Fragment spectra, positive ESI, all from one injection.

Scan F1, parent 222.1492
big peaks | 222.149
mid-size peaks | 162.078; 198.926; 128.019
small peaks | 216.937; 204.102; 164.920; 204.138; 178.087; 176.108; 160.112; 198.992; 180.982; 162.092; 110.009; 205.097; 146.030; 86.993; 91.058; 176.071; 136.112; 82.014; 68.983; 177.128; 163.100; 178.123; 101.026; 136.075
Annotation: Best ion formula, uncertain: C13H20NO2+. May be an in-source fragment. RT = 52 s

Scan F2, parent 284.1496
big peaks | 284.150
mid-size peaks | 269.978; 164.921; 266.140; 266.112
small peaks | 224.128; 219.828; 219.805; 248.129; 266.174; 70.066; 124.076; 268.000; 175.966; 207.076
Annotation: Best ion formula, uncertain: C14H22NO5+. This scan alone may not settle the call. RT = 53 s

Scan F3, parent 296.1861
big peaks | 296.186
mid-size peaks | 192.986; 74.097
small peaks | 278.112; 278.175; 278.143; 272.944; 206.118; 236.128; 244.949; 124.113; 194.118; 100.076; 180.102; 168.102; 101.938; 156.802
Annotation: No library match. Formula: undetermined. Fragments with one fitting formula: 124.113 C8H14N+, 100.076 C5H10NO+, 74.097 C4H12N+. RT = 53 s

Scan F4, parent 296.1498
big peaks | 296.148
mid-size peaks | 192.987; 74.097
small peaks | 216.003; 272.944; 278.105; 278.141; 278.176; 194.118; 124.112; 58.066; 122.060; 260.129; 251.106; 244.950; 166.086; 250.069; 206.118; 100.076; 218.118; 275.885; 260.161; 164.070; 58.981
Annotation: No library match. Formula: undetermined. Precursor loses 2 H2O to 260.129. Fragments with one fitting formula: 124.112 C8H14N+, 122.060 C7H8NO+, 100.076 C5H10NO+, 74.097 C4H12N+, 58.066 C3H8N+. RT = 53 s

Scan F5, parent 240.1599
big peaks | 240.159 [precursor]
mid-size peaks | 222.148
small peaks | 180.138 [C11H18NO+ (loss of C2H4O2)]; 222.076; 172.097 [C8H14NO3+ (loss of C5H8)]; 180.102 [C10H14NO2+ (loss of C3H8O)]; 166.123 [C10H16NO+ (loss of C3H6O2)]; 222.113; 124.076 [C7H10NO+]; 96.081 [C6H10N+]; 194.153; 110.097 [C7H12N+]; 84.081 [C5H10N+]; 136.076 [C8H10NO+]; 176.072; 94.066 [C6H8N+]; 234.911; 162.127 [C11H16N+ (loss of C2H6O3)]; 98.060 [C5H8NO+]; 122.097 [C8H12N+]; 60.048; 84.961; 69.005; 70.066 [C4H8N+]; 57.070 [C4H9+]; 57.089; 60.056
Annotation: Best ion formula, uncertain: C13H22NO3+. Confidence 0.60. RT = 53 s

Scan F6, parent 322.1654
big peaks | 322.166 [precursor]
small peaks | 74.097 [C4H12N+]; 304.159; 304.122; 60.045 [C2H6NO+]; 72.081 [C4H10N+]; 166.124 [C10H16NO+]; 305.114; 188.108 [C12H14NO+]; 150.055 [C8H8NO2+]; 51.966; 154.989; 84.082 [C5H10N+]; 276.130; 220.096; 194.083 [C10H12NO3+]
Annotation: Best ion formula, uncertain: C17H24NO5+. This scan alone may not settle the call. Confidence 0.72. RT = 54 s

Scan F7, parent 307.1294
big peaks | 307.130 [precursor]
mid-size peaks | 289.119 [C15H17N2O4+ (loss of H2O)]; 164.920; 74.097 [C4H12N+]; 261.123 [C14H17N2O3+ (loss of CH2O2)]
small peaks | 289.084; 289.154; 110.061 [C6H8NO+]; 279.135 [C14H19N2O4+ (loss of CO)]; 243.110 [C11H17NO5+•]; 245.130 [C14H17N2O2+ (loss of CH2O3)]; 290.104 [C15H16NO5+ (loss of NH3)]; 138.055 [C7H8NO2+]; 263.142; 261.086; 271.110; 247.068; 111.081 [C7H11O+]; 136.075 [C8H10NO+]; 92.940
Annotation: Best ion formula, uncertain: C15H19N2O5+. Confidence 0.53. RT = 54 s

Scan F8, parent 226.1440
big peaks | 226.144 [precursor]
mid-size peaks | 71.050 [C4H7O+]; 208.132; 73.065 [C4H9O+]; 208.098
small peaks | 103.076 [C5H11O2+]; 124.039 [C6H6NO2+]; 164.071 [C9H10NO2+ (loss of C3H10O)]; 149.096 [C10H13O+ (loss of C2H7NO2)]; 220.067; 202.921; 82.066 [C5H8N+]; 220.090; 166.123 [C10H16NO+ (loss of C2H4O2)]; 190.087; 180.101; 167.082; 181.098; 60.056; 180.138 [C11H18NO+ (loss of CH2O2)]; 152.070 [C8H10NO2+ (loss of C4H10O)]; 180.065; 113.080; 124.076 [C7H10NO+]; 208.059; 138.055 [C7H8NO2+ (loss of C5H12O)]; 152.107 [C9H14NO+ (loss of C3H6O2)]; 128.019
Annotation: Ion C12H20NO3+, likely [M+H]+ of C12H19NO3; structure open. Confidence 0.74. RT = 56 s

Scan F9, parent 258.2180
big peaks | 114.128 [C7H16N+]; 258.217 [precursor]
mid-size peaks | 128.071 [C6H10NO2+]; 241.192 [C13H25N2O2+ (loss of NH3)]; 131.154 [C7H19N2+]
small peaks | 223.181 [C13H23N2O+ (loss of H2O + NH3)]
Annotation: Ion C13H28N3O2+, likely [M+H]+ of C13H27N3O2; structure open. This scan alone may not settle the call. Confidence 0.82. RT = 56 s

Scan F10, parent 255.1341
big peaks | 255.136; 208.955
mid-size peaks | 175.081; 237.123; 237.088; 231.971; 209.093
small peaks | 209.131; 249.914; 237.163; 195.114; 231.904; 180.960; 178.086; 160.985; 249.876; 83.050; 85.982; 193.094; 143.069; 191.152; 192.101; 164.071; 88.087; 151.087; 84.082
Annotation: Best ion formula, uncertain: C12H19N2O4+. This spectrum alone may not be enough to confirm it. RT = 57 s

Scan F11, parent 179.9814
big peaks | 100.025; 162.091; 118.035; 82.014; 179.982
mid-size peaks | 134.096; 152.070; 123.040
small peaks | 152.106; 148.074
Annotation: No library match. Formula: undetermined. Precursor loses SO3 to 100.025. RT = 57 s

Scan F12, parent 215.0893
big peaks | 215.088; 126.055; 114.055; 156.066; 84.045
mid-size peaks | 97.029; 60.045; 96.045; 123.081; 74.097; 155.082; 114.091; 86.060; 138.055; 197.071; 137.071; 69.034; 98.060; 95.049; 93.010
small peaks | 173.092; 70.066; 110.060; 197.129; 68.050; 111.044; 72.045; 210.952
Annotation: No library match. Formula: undetermined. Fragments with one fitting formula: 156.066 C7H10NO3+, 155.082 C7H11N2O2+, 138.055 C7H8NO2+, 137.071 C7H9N2O+, 110.060 C6H8NO+, 98.060 C5H8NO+, 96.045 C5H6NO+, 86.060 C4H8NO+, 84.045 C4H6NO+, 70.066 C4H8N+, 68.050 C4H6N+, 60.045 C2H6NO+. Often a marker: 84.045 (glutamate or glutamine fragment); isomers are possible. RT = 57 s

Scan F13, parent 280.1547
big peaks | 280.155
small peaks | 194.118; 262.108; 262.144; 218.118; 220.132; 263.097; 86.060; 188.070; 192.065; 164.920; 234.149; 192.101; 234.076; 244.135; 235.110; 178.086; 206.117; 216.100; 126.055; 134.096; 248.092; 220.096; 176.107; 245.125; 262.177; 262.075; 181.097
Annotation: The ion is C15H22NO4+. RT = 58 s

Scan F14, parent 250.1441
big peaks | 250.144 [precursor]
small peaks | 232.095; 204.102 [C12H14NO2+ (loss of C2H6O)]; 232.134 [C14H18NO2+ (loss of H2O)]; 138.055 [C7H8NO2+]; 126.055 [C6H8NO2+]; 206.118 [C12H16NO2+ (loss of C2H4O)]; 190.123 [C12H16NO+ (loss of C2H4O2)]; 218.859; 113.060 [C6H9O2+]; 190.086 [C11H12NO2+ (loss of C3H8O)]; 160.112 [C11H14N+ (loss of C3H6O3)]; 140.071 [C7H10NO2+]; 176.107; 204.138 [C13H18NO+ (loss of CH2O2)]; 98.060 [C5H8NO+]; 84.045 [C4H6NO+]; 162.092 [C10H12NO+ (loss of C4H8O2)]; 214.123 [C14H16NO+ (loss of 2 H2O)]; 128.071 [C6H10NO2+]; 205.097; 188.107 [C12H14NO+ (loss of C2H6O2)]; 182.081 [C9H12NO3+ (loss of C5H8)]; 200.092; 148.076 [C9H10NO+]; 218.102; 100.076 [C5H10NO+]; 158.082 [C7H12NO3+ (loss of C7H8)]
Annotation: The ion is C14H20NO3+. Confidence 0.95. RT = 58 s

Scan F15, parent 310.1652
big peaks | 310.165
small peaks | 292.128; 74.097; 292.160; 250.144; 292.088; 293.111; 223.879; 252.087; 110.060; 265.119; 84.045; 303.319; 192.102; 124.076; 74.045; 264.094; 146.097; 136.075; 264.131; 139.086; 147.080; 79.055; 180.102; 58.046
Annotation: Best ion formula, uncertain: C16H24NO5+. This scan alone may not settle the call. RT = 58 s

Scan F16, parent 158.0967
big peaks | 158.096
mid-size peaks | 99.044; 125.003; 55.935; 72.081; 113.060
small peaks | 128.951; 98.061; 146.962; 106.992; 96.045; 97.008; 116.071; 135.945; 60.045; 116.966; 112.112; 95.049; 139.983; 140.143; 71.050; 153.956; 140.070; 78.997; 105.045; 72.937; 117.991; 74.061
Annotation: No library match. Formula: undetermined. RT = 59 s

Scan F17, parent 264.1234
big peaks | 264.123 [precursor]
small peaks | 246.111; 218.118 [C13H16NO2+ (loss of CH2O2)]; 196.096; 85.029 [C4H5O2+]; 246.150; 129.055 [C6H9O3+]; 112.076 [C6H10NO+]; 111.044 [C6H7O2+]; 104.071 [C4H10NO2+]; 220.133 [C13H18NO2+ (loss of CO2)]; 83.049 [C5H7O+]; 204.102 [C12H14NO2+ (loss of C2H4O2)]; 182.081 [C9H12NO3+ (loss of C5H6O)]; 160.113 [C11H14N+]; 178.086; 110.060 [C6H8NO+]; 246.076; 168.065 [C8H10NO3+ (loss of C6H8O)]; 128.071 [C6H10NO2+]; 174.092 [C11H12NO+ (loss of C3H6O3)]; 156.065 [C7H10NO3+]; 190.086; 228.137; 55.055 [C4H7+]; 218.080; 232.117; 66.029
Annotation: Best ion formula, uncertain: C14H18NO4+. Confidence 0.83. RT = 59 s

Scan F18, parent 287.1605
big peaks | 166.086 [C9H12NO2+]; 227.146; 226.108 [C11H16NO4+ (loss of C2H7NO)]
mid-size peaks | 83.050 [C5H7O+]; 241.120; 269.116; 122.059; 126.055 [C6H8NO2+]; 65.949; 213.132; 88.088; 128.071 [C6H10NO2+]
Annotation: Best ion formula, uncertain: C13H23N2O5+. This scan alone may not settle the call. Confidence 0.73. RT = 60 s

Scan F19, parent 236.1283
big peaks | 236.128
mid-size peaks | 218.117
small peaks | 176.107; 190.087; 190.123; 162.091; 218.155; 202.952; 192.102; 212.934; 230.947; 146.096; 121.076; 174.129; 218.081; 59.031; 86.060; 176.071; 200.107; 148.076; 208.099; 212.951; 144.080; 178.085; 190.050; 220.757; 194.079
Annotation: The ion is C13H18NO3+. RT = 62 s

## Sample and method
Source given for the study: environmental samples
Mass spectrometer: Q Exactive HF
Preparation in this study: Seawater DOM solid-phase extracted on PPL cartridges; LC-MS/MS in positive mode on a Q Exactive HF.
Sample: setting: incubation experiment E3; extract: PPL solid-phase extraction; material: seawater dissolved organic matter; method: LC-MS/MS positive mode, Q Exactive HF
Title: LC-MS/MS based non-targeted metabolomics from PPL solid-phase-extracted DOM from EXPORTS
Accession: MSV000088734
